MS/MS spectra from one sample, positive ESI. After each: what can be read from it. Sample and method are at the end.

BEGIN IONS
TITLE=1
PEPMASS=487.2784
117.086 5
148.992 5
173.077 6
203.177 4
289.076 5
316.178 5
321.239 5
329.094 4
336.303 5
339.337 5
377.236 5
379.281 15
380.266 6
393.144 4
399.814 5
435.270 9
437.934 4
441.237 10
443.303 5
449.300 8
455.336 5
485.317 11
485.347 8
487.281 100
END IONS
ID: Composition C23H45NaO7P+; not identified further. Another ion of the same compound would help confirm this. It comes off at 5.2 min.

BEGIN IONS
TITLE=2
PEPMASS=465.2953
109.100 5 C8H13+
129.015 5
135.118 5
137.129 5
139.146 5 C10H19+
146.109 5
149.130 5 C6H17N2O2+
155.007 19 C5H3N2O4+
165.180 5
177.122 5 C7H17N2O3+
183.039 94 C7H7N2O4+
184.038 4 C11H6NO2+
189.047 8
201.054 8 C12H9O3+
247.244 5
260.237 5 C18H30N+
261.017 4
265.246 4
339.290 100 C21H39O3+
340.291 19
427.360 8
428.375 5
433.712 4
447.299 17
448.198 4
448.283 8
462.236 5
463.285 5
END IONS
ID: Tentative composition C25H41N2O6+. (p = 0.77). It comes off at 5.3 min.

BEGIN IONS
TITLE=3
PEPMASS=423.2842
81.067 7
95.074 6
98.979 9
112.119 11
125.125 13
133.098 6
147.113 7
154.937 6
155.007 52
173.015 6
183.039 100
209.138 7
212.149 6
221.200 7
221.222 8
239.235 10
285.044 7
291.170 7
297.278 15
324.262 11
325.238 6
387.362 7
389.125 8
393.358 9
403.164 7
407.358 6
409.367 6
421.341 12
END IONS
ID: Ranked ion formulas (unconfirmed): C23H39N2O5+ 0.15. It comes off at 5.5 min.

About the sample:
Organism: Homo sapiens
Mass spectrometer: maXis
Study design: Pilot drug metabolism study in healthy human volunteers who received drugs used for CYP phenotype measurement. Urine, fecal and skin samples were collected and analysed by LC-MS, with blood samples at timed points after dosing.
Clinical group: healthy
Material: feces
Title: DrugMetabolism
Accession: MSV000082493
